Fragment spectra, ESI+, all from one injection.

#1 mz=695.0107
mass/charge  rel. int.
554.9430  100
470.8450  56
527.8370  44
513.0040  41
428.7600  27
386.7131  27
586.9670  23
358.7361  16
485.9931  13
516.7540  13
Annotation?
Likely inorganic or metal-containing ion. (p = 0.65). tR 48.6 min.

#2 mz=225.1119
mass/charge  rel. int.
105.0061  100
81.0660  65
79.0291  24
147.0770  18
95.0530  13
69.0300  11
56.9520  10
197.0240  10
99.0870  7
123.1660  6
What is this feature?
The ion is C12H17O4+. A better scan would help confirm this. tR 48.6 min.

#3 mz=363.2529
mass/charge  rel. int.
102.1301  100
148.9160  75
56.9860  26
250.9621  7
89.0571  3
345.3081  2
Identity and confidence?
Tentative composition C22H35O4+. Some main peaks are unassigned, so the spectrum may be mixed. tR 48.5 min.

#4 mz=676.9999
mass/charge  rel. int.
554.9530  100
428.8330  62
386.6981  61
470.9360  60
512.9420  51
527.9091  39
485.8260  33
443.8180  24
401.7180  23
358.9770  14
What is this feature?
Likely inorganic or metal-containing ion. (p = 0.65). tR 48.5 min.

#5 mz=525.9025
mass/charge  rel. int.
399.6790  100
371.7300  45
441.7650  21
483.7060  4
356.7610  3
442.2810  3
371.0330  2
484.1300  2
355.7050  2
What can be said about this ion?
Likely inorganic or metal-containing ion. (p = 0.65). tR 48.5 min.

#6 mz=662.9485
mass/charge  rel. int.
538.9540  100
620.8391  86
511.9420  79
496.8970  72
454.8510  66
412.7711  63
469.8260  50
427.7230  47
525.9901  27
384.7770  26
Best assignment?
Likely inorganic or metal-containing ion. (p = 0.65). tR 48.6 min.

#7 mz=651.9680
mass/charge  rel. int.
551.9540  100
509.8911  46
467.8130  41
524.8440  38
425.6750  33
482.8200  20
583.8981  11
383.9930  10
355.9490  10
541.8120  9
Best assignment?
Likely inorganic or metal-containing ion. (p = 0.65). tR 48.5 min.

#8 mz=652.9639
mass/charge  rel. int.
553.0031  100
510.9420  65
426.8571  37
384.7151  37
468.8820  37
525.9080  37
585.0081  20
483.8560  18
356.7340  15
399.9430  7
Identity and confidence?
Likely inorganic or metal-containing ion. (p = 0.65). tR 48.5 min.

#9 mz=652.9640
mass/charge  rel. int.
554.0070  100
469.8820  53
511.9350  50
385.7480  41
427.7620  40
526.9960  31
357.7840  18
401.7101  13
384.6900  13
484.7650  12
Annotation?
Likely inorganic or metal-containing ion. (p = 0.65). tR 48.6 min.

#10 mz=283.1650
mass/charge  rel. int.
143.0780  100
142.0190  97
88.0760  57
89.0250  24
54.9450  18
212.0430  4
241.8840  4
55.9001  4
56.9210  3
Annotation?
Tentative composition C14H23N2O4+. A better scan would help confirm this. Some main peaks are unassigned, so the spectrum may be mixed. tR 48.6 min.

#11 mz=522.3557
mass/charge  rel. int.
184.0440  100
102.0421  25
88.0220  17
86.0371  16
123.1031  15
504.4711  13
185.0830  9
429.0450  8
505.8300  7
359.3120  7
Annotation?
Tentative composition C26H53NO7P+. tR 48.5 min.

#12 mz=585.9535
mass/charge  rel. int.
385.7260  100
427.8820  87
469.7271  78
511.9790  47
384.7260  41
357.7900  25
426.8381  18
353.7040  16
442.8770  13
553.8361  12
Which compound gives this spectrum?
Likely inorganic or metal-containing ion. (p = 0.65). tR 48.5 min.

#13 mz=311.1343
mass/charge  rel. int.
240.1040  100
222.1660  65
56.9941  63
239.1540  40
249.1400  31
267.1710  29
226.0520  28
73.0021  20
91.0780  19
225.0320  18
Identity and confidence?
Likely siloxane background ion. A better scan would help confirm this. (p = 0.93). tR 48.6 min.

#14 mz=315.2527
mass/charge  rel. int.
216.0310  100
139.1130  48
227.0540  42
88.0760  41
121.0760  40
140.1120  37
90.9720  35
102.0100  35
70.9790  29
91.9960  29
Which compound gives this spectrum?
Tentative composition C18H35O4+. A better scan would help confirm this. Some main peaks are unassigned, so the spectrum may be mixed. tR 48.5 min.

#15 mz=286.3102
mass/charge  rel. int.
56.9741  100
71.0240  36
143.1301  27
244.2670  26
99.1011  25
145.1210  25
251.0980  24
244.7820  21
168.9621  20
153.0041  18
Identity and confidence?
Tentative composition C18H40NO+. Some main peaks are unassigned, so the spectrum may be mixed. tR 48.5 min.

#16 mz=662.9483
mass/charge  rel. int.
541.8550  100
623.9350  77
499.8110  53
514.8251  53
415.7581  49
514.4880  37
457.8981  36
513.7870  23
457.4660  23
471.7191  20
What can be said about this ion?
Likely inorganic or metal-containing ion. A better scan would help confirm this. (p = 0.78). tR 48.6 min.

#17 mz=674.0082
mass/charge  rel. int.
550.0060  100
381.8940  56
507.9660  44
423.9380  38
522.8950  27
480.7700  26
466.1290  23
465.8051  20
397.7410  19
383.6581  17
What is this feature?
Likely inorganic or metal-containing ion. (p = 0.65). tR 48.6 min.

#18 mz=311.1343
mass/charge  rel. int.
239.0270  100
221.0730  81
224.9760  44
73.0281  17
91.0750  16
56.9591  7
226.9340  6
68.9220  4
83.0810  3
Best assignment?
Likely siloxane background ion. A better scan would help confirm this. (p = 0.93). tR 48.5 min.

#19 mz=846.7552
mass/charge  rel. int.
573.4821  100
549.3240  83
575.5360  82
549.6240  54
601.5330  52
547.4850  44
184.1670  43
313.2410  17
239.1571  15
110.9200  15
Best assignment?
Tentative composition C53H100NO6+. tR 48.5 min.

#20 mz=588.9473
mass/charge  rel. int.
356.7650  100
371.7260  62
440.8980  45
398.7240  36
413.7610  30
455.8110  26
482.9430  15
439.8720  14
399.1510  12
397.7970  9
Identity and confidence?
Likely inorganic or metal-containing ion. (p = 0.65). tR 48.6 min.

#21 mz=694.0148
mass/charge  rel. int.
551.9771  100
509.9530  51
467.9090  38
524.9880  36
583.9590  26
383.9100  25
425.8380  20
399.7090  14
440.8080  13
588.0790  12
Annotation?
Likely inorganic or metal-containing ion. (p = 0.65). tR 48.5 min.

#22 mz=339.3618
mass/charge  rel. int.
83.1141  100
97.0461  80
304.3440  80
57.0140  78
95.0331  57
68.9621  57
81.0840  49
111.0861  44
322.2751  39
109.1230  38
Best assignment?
Not annotated. tR 48.5 min.

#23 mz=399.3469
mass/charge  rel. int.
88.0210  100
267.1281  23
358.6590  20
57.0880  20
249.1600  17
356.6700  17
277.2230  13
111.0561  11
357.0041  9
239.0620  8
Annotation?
Tentative composition C24H47O4+. Some main peaks are unassigned, so the spectrum may be mixed. tR 48.5 min.

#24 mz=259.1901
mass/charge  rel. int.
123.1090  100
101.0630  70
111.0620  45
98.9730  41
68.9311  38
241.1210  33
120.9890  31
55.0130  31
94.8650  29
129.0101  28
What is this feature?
Unassigned. tR 48.6 min.

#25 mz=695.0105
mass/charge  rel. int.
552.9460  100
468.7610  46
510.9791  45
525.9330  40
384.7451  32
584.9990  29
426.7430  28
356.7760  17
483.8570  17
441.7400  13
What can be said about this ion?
Likely inorganic or metal-containing ion. (p = 0.65). tR 48.5 min.

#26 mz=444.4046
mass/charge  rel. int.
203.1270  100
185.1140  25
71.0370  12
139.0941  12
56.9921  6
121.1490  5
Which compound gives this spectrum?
C26H54NO4+; most likely C26H50O4 as [M+NH4]+. No structure assigned. Likely class: Fatty Acyls. A better scan would help confirm this. (p = 0.89). tR 48.6 min.
Structure candidates for C26H50O4 [M+NH4]+, most likely first: bis (2ethylhexyl) sebacate, CCCCC(CC)COC(=O)CCCCCCCCC(=O)OCC(CC)CCCC 0.20 | Dioctyl sebacate, CCCCCCCCOC(=O)CCCCCCCCC(=O)OCCCCCCCC 0.08 | something else 0.72

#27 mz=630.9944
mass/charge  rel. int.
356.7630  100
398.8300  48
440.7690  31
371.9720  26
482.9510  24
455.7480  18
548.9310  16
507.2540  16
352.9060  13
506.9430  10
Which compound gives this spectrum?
Likely inorganic or metal-containing ion. (p = 0.65). tR 48.5 min.

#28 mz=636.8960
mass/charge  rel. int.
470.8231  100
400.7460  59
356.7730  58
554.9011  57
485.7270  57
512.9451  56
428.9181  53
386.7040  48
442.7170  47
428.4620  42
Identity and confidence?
Likely inorganic or metal-containing ion. (p = 0.65). tR 48.6 min.

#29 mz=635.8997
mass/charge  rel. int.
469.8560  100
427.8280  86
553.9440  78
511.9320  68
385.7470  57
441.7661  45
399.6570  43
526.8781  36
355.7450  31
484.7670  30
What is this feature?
Likely inorganic or metal-containing ion. (p = 0.65). tR 48.6 min.

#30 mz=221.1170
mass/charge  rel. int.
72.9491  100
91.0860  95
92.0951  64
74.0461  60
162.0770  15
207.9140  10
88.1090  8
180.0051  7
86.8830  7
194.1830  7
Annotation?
Unknown. tR 48.6 min.

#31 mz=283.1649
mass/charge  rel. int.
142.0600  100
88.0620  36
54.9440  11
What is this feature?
Tentative composition C14H23N2O4+. A better scan would help confirm this. Some main peaks are unassigned, so the spectrum may be mixed. tR 48.5 min.

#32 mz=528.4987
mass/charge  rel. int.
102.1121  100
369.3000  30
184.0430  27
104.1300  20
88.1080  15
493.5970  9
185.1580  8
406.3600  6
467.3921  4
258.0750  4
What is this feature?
Tentative composition C32H66NO4+. Some main peaks are unassigned, so the spectrum may be mixed. tR 48.6 min.

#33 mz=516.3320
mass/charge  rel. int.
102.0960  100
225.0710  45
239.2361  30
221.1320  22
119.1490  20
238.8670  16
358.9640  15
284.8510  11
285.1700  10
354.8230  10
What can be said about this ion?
Tentative composition C30H46NO6+. Some main peaks are unassigned, so the spectrum may be mixed. tR 48.5 min.

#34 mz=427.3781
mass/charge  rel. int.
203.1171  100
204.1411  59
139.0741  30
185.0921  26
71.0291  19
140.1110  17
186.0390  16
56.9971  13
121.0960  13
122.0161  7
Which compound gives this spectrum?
The ion is C26H51O4+. A better scan would help confirm this. Some main peaks are unassigned, so the spectrum may be mixed. tR 48.6 min.

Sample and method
Species: Homo sapiens
MS platform: Orbitrap Eclipse
Preparation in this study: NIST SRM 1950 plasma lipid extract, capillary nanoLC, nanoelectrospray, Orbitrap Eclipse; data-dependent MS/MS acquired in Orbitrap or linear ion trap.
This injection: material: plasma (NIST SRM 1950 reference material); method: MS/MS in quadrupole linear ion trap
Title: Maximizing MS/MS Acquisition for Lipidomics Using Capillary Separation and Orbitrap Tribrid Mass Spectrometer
